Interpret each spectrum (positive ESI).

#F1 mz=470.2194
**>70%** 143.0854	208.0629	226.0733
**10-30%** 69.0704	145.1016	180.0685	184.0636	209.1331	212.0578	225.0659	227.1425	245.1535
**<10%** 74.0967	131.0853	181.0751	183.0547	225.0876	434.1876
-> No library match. No formula scored well. Small ions: 145.1016 C11H13+, 143.0854 C11H11+, 131.0853 C10H11+, 74.0967 C4H12N+. RT 5.8 min.

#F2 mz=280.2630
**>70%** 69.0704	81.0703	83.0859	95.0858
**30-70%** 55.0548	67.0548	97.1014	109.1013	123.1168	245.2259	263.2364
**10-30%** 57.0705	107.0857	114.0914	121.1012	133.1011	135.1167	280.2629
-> Tentatively the lipid FA 18:2 amide (C18H33NO, [M+H]+). (p = 0.66). RT 5.8 min.
Fragment ions: 55.0548 = C4H7+ | 57.0705 = C4H9+ | 67.0548 = C5H7+ | 69.0704 = C5H9+ | 81.0703 = C6H9+ | 83.0859 = C6H11+ | 95.0858 = C7H11+ | 97.1014 = C7H13+ | 107.0857 = C8H11+ | 109.1013 = C8H13+ | 114.0914 = C6H12NO+ | 121.1012 = C9H13+ | 123.1168 = C9H15+ | 133.1011 = C10H13+ | 135.1167 = C10H15+ | 245.2259 = C18H29+ (loss of H2O + NH3) | 263.2364 = C18H31O+ (loss of NH3) | 280.2629 = C18H34NO+ (precursor)

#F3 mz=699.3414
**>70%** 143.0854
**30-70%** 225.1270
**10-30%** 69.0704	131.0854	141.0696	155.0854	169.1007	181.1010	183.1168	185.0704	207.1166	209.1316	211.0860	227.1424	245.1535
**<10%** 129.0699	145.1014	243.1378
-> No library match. No formula scored well. Small ions: 155.0854 C12H11+, 145.1014 C11H13+, 143.0854 C11H11+, 141.0696 C11H9+, 131.0854 C10H11+, 129.0699 C10H9+, 69.0704 C5H9+. RT 5.8 min.

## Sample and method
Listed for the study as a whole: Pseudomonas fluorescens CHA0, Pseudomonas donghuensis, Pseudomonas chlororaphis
Mass spectrometer: Q Exactive HF
Preparation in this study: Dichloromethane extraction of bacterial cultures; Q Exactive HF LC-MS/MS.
Extract: dichloromethane
Study: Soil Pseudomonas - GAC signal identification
Keywords: pseudomonas, two component system, biocontrol, antifungal
